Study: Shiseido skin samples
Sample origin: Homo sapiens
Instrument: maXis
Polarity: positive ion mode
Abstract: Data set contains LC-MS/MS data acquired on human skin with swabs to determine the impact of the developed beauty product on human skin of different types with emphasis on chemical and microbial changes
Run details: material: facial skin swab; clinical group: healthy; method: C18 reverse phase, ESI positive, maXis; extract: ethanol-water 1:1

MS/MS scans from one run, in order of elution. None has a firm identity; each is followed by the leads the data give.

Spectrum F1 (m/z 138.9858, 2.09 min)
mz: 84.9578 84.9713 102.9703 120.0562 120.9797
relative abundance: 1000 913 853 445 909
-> Reads as inorganic or metal-containing ion. This scan alone may not settle the call. Confidence 0.55.

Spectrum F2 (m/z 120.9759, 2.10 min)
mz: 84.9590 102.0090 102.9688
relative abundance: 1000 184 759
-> Reads as inorganic or metal-containing ion. This scan alone may not settle the call. Confidence 0.64.

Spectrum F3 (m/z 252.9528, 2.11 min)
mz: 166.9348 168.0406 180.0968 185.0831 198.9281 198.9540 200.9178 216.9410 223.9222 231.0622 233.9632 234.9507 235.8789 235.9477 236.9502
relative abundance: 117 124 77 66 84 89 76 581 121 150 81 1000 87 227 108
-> Reads as inorganic or metal-containing ion. Confidence 0.80.

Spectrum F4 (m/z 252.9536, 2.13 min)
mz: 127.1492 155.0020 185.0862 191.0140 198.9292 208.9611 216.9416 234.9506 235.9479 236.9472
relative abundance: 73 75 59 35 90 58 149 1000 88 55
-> Reads as inorganic or metal-containing ion. Confidence 0.80.

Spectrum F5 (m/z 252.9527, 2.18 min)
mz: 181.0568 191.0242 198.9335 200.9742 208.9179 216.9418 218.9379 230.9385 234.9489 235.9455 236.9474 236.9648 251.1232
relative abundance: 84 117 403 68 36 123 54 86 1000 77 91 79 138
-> Reads as inorganic or metal-containing ion. Confidence 0.80.

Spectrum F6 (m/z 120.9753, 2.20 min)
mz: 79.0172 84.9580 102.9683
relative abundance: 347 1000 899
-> Reads as inorganic or metal-containing ion. This scan alone may not settle the call. Confidence 0.77.

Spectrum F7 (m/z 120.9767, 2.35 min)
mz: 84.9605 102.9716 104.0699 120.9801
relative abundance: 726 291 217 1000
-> Reads as inorganic or metal-containing ion. This scan alone may not settle the call. Confidence 0.77.

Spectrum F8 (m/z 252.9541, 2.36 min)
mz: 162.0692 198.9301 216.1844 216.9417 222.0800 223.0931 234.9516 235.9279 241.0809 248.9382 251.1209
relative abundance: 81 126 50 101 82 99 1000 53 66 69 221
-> Reads as inorganic or metal-containing ion. Confidence 0.80.

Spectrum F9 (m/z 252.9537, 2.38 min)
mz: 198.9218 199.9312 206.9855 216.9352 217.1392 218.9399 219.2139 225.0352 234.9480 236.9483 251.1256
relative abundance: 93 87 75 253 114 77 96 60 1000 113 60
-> Reads as inorganic or metal-containing ion. Confidence 0.80.

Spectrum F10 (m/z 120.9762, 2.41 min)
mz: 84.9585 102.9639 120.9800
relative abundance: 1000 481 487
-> Reads as inorganic or metal-containing ion. This scan alone may not settle the call. Confidence 0.77.

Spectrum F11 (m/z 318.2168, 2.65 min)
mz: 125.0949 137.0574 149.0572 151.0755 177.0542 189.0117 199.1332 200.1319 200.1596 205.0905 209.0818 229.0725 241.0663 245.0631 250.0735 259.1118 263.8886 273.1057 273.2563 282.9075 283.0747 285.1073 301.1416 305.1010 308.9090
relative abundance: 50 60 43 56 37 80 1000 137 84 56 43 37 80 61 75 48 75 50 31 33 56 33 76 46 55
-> Tentative formulas, best first: C18H28N3O2+ (score 0.10, explains 40%). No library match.

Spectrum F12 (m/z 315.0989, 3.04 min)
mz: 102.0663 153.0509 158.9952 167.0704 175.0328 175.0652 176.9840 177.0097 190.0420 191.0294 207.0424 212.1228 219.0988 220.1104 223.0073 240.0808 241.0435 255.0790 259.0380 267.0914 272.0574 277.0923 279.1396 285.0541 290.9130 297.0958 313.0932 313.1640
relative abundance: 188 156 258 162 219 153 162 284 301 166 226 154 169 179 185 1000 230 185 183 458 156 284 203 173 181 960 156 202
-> Neutral losses: C4H8 to 259.0380, C2H4O2 to 255.0790. Formula: undetermined. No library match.

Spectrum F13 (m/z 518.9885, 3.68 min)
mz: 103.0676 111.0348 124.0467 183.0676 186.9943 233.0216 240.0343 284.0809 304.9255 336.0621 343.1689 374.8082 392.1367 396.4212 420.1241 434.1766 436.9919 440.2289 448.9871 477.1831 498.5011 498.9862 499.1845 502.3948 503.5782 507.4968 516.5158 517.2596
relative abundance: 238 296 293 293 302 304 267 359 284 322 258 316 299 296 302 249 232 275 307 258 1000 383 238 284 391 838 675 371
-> Neutral losses: HF to 498.9862. Formula: undetermined. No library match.

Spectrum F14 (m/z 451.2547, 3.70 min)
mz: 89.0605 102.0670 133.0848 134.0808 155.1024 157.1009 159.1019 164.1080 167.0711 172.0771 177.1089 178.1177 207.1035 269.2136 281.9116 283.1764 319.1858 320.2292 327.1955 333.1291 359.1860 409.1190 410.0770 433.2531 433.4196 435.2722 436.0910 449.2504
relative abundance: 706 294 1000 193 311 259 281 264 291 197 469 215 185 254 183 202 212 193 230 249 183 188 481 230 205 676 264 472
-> By mass alone: 134.0808 C5H12NO3+, 89.0605 C4H9O2+. Commonly read as 89.0605 (polyethylene glycol unit), though other structures fit. Formula: undetermined. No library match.

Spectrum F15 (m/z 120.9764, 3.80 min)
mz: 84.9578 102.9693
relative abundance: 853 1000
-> Reads as inorganic or metal-containing ion. This scan alone may not settle the call. Confidence 0.75.

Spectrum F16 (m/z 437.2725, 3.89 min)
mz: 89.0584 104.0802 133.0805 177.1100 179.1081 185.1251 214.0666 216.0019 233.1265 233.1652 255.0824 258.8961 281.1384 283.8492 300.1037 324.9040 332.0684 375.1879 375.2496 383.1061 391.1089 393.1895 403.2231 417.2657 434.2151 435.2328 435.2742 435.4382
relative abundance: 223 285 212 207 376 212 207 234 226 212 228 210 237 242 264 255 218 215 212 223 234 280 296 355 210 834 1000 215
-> Neutral losses: HF to 417.2657. By mass alone: 104.0802 C3H10N3O+, 89.0584 C4H9O2+. Commonly read as 89.0584 (polyethylene glycol unit), though other structures fit. Formula: undetermined. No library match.

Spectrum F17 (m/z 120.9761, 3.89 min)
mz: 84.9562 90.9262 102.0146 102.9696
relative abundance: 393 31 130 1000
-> Reads as inorganic or metal-containing ion. This scan alone may not settle the call. Confidence 0.77.

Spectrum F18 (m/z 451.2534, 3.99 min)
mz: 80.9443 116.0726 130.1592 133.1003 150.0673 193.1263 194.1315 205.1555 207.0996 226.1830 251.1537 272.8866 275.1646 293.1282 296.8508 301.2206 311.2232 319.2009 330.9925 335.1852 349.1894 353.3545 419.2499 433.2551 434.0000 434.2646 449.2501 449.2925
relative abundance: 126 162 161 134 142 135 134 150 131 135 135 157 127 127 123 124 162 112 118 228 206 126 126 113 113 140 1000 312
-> By mass alone: 130.1592 C8H20N+, 116.0726 C5H10NO2+. Formula: undetermined. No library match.

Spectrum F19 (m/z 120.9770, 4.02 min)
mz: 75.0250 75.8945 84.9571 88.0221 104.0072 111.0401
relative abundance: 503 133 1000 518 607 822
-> Reads as inorganic or metal-containing ion. This scan alone may not settle the call. Confidence 0.54.
